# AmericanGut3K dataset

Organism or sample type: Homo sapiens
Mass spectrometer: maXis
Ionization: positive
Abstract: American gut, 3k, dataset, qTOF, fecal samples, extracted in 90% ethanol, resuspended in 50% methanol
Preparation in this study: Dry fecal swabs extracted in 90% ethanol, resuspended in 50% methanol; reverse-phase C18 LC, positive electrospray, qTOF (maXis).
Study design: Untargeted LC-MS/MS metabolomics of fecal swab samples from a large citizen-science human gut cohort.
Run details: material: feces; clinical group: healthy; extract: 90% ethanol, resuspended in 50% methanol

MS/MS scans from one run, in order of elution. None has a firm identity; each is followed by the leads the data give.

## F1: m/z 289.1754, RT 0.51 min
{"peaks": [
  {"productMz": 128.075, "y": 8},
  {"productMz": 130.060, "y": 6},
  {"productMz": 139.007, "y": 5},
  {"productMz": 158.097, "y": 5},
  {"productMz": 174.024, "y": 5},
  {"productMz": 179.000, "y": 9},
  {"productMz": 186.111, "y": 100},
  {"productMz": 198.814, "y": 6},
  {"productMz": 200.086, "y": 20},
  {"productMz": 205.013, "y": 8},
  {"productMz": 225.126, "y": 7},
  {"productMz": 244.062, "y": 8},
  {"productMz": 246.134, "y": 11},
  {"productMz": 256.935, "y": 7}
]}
Tentative composition C13H25N2O5+.

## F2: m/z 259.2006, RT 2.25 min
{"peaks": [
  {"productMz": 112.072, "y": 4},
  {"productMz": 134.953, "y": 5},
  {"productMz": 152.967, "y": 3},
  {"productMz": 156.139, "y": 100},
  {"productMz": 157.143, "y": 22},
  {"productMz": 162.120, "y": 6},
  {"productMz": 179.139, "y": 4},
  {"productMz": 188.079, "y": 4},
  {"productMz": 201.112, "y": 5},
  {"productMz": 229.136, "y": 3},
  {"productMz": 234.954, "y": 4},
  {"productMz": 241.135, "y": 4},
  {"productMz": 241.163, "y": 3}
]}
By mass alone: 156.139 C9H18NO+. Candidate ion formulas, none certain: C13H27N2O3+ 0.20. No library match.

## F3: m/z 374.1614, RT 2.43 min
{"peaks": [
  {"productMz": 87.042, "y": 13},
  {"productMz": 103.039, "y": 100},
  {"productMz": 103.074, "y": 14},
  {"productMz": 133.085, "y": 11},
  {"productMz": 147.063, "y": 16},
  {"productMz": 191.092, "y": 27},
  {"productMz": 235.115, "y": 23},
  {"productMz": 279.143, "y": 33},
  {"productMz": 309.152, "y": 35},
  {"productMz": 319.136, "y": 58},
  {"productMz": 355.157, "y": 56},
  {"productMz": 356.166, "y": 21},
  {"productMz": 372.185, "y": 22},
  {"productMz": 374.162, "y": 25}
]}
By mass alone: 103.039 C4H7O3+. No confident formula. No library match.

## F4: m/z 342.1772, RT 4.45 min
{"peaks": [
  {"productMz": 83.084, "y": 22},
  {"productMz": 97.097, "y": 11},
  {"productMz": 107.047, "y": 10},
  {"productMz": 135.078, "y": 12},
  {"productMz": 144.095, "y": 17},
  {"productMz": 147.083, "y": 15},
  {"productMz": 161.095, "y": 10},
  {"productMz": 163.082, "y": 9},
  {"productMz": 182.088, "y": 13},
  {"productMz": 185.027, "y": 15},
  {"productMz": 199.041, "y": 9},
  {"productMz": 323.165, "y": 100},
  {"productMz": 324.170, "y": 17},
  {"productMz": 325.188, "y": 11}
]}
No confident formula. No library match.

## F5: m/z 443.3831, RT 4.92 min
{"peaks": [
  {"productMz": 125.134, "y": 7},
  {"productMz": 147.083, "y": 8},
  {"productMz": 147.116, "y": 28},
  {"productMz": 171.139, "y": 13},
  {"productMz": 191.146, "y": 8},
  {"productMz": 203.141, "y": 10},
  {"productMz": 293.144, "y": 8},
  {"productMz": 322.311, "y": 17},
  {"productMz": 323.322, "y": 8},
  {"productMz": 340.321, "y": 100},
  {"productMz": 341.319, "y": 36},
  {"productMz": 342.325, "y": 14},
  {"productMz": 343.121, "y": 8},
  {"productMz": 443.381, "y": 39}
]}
By mass alone: 147.116 C11H15+. Candidate ion formulas, none certain: C25H51N2O4+ 0.25. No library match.

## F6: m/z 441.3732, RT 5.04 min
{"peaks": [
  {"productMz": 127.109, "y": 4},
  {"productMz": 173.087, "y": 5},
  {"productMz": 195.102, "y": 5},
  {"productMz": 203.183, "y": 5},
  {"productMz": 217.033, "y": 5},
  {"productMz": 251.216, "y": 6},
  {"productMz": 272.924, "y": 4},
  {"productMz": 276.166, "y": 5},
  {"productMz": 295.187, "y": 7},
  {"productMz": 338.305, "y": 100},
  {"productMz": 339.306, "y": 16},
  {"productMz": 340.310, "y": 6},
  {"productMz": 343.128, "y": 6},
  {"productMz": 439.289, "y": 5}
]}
Tentative composition C30H49O2+. Much of the strong signal is not assigned to this ion.

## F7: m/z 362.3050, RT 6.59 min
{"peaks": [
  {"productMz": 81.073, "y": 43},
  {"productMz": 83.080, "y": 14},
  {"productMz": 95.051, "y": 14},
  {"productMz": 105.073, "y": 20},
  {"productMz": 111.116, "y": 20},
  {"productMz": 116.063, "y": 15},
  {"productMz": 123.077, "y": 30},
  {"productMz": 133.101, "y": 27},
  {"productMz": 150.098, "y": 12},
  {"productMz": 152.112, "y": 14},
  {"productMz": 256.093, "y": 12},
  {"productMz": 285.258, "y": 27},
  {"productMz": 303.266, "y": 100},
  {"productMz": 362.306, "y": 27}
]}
The ion is C23H40NO2+.

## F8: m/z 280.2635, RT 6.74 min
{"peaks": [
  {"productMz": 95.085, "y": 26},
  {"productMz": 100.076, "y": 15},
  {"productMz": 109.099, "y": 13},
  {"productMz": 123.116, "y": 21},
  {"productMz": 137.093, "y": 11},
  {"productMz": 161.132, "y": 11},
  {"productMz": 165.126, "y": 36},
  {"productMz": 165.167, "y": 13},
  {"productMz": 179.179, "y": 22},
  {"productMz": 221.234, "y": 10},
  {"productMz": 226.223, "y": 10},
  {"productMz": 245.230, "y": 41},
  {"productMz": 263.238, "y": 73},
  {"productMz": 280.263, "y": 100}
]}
A weak lead: FA 18:2 amide, C18H33NO, [M+H]+.
